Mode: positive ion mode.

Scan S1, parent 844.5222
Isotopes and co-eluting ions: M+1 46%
125.001 4
162.956 2
184.073 44
185.076 4
623.500 3
624.501 2
661.457 8
662.461 4
663.466 1
785.449 66 C43H71KO8P+ loss of C3H9N
785.578 2
785.592 2
786.453 38 C42H70KNO8P+ loss of C4H10
787.457 21 C42H71KNO8P+•
788.461 6
844.523 100 C46H80KNO8P+ precursor
Assignment: A weak lead: PC 38:6, C46H80NO8P, [M+K]+. This ion alone may not settle the call. Retention 99 s. CE 15.

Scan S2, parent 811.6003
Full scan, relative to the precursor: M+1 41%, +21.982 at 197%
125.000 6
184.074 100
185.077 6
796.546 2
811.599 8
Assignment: Lipid PC 38:4 (C46H84NO8P, [M+H]+); chains and positions are not fixed. What was isolated is the M+1 isotope of that ion. Retention 103 s. CE 15.

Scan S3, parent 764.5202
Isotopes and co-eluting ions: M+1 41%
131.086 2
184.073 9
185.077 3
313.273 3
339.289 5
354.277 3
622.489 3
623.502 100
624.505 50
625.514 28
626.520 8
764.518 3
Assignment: The ion is C43H75NO8P+. Retention 105 s. CE 15.

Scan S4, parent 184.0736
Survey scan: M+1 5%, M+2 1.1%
104.107 6 C5H14NO+ loss of HPO3
115.055 4
125.001 100 C2H6O4P+ loss of C3H9N
128.064 4
129.069 4
166.061 2
166.066 6
184.072 26 C5H15NO4P+ precursor
Assignment: Best ion formula, uncertain: C5H15NO4P+. This scan alone may not settle the call. Retention 108 s. CE 15.
Chance of each structure for C5H14NO4P [M+H]+: Phosphocholine, C[N+](C)(C)CCOP(=O)([O-])O 17%; none of these 83%

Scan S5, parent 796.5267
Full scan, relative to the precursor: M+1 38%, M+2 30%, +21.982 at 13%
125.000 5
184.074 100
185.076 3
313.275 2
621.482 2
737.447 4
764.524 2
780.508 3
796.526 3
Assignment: Best ion formula, uncertain: C42H80KNO8P+. Retention 108 s. CE 15.

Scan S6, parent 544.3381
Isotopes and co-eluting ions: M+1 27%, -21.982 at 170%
104.109 4
124.999 10 C2H6O4P+
184.074 100 C5H15NO4P+
185.074 2
185.079 4
186.081 2
487.281 8 C25H44O7P+ loss of C3H7N
526.323 3
544.337 5 C28H51NO7P+ precursor
Assignment: Probably LPC 20:4, C28H50NO7P, as [M+H]+. Retention 112 s. CE 15.

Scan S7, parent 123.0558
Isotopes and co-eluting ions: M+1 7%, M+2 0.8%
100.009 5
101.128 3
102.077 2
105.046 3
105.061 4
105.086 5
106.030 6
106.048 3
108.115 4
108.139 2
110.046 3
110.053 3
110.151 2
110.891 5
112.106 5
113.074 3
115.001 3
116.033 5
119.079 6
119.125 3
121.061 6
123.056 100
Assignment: Best ion formula, uncertain: C6H7N2O+. This scan alone may not settle the call. Retention 113 s. CE 15.

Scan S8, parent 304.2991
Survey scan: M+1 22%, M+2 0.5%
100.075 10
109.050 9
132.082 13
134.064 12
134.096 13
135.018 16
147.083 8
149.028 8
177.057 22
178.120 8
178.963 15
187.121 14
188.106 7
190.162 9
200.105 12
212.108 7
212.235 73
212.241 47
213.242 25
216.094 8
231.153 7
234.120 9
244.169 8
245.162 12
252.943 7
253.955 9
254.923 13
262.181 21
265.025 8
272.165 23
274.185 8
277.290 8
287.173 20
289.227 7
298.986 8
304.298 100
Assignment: Best ion formula, uncertain: C21H38N+. Some main peaks are unassigned, so the spectrum may be mixed. Retention 120 s. CE 15.

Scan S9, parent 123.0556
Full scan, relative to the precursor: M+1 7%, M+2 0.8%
106.029 11 C6H4NO+ loss of NH3
109.077 3
123.056 100 C6H7N2O+ precursor
Assignment: Likely formula C6H6N2O ([M+H]+, ion C6H7N2O+). This scan alone may not settle the call. Retention 131 s. CE 15.

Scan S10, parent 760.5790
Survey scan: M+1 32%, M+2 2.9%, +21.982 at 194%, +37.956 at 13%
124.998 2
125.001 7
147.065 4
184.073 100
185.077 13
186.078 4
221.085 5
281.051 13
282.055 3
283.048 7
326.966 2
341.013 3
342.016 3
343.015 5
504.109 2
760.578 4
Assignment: Probably PC 34:2, C42H80NO8P, as [M+H]+. What was isolated is the M+2 isotope of that ion. Retention 134 s. CE 15.

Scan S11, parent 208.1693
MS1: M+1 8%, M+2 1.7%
105.072 7
115.052 4
118.116 3
122.061 4
126.092 4
148.075 4
149.084 4
151.102 5
152.064 4
154.125 5
162.088 7
162.094 10
164.967 3
165.069 2
165.116 4
165.137 5
166.074 4
166.117 3
166.142 2
176.107 30
177.115 19
178.121 14
178.125 34
179.086 5
179.122 3
179.128 9
192.138 100 C12H18NO+ loss of CH4
193.146 47 C12H19NO+•
193.170 4
194.151 5
196.123 2
208.167 71
208.172 47 C13H22NO+ precursor
Assignment: Likely formula C13H21NO ([M+H]+, ion C13H22NO+). This scan alone may not settle the call. Retention 140 s. CE 15.

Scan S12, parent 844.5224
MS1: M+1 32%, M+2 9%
110.069 5
184.032 5
184.073 100
185.078 5
322.669 4
341.313 5
354.155 5
391.918 5
397.897 11
415.203 19
466.167 7
482.908 5
522.953 5
531.211 4
581.179 4
608.404 4
623.516 6
631.352 4 C34H57KO6P+
661.451 8
665.794 4
672.956 5
739.914 6
753.457 5
785.429 11
785.451 38 C43H71KO8P+ loss of C3H9N
786.429 8
786.457 30 C43H72KO8P+•
787.359 5
787.427 9
787.448 9
787.464 12
787.574 5
788.460 6 C42H72KNO8P+ loss of C4H8
811.613 4
828.527 4
844.527 52 C46H80KNO8P+ precursor
Assignment: Probably PC 38:6, C46H80NO8P, as [M+K]+. This ion alone may not settle the call. Retention 143 s. CE 15.

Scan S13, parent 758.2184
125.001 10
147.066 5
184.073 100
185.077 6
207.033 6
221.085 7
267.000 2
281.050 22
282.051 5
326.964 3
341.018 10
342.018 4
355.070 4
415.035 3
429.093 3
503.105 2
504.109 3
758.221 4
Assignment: Likely siloxane background ion. This scan alone may not settle the call. The spectrum may be mixed. Retention 159 s. CE 15.

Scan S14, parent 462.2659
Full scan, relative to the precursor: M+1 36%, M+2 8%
105.072 23
108.012 32 C2H6NO2S+
120.088 16
126.022 100 C2H8NO3S+
126.156 17
131.086 18 C10H11+
134.108 28 C10H14+•
146.109 26 C11H14+•
148.118 14
157.100 76 C12H13+
158.104 18
158.109 21 C12H14+•
159.116 26
163.113 23
169.102 55 C13H13+
184.077 18 C12H10NO+
185.133 14 C14H17+
189.127 18 C13H17O+
197.138 15 C12H21S+
199.112 33 C14H15O+
199.146 60
202.164 22
208.065 28 C7H14NO4S+
209.130 43
211.148 17 C16H19+
213.168 32 C13H25S+
225.164 15 C17H21+
227.183 16 C14H27S+
241.162 17 C14H25OS+
255.176 15 C18H23O+
337.252 72 C24H33O+ loss of C2H7NO3S
338.252 21
367.100 28
413.307 27
446.266 25
462.262 28
Assignment: Best ion formula, uncertain: C26H40NO4S+. Retention 169 s. CE 15.

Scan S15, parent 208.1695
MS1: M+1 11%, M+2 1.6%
105.860 2
109.078 3
113.065 2
122.058 3
123.068 3
123.083 2
127.942 4
130.855 4
131.989 2
134.098 2
137.106 2
148.076 4
148.088 3
149.083 8
151.099 3
155.092 3
162.092 25
163.103 4
164.101 4
165.116 4
167.091 2
176.109 14
177.110 9
177.117 12
178.074 2
178.120 18
178.125 11
179.088 4
179.128 2
190.126 4
190.162 2
192.139 100 C12H18NO+ loss of CH4
193.145 57 C12H19NO+•
193.174 8
201.188 2
208.170 83 C13H22NO+ precursor
Assignment: Likely formula C13H21NO ([M+H]+, ion C13H22NO+). This scan alone may not settle the call. Retention 171 s. CE 15.

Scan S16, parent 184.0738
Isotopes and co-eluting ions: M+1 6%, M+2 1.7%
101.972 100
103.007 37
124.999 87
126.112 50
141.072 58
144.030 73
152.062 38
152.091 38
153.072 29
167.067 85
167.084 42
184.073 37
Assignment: Best ion formula, uncertain: C5H15NO4P+. This scan alone may not settle the call. Some main peaks are unassigned, so the spectrum may be mixed. Retention 181 s. CE 15.

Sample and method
Mass spectrometer: Waters SYNAPT G2-S
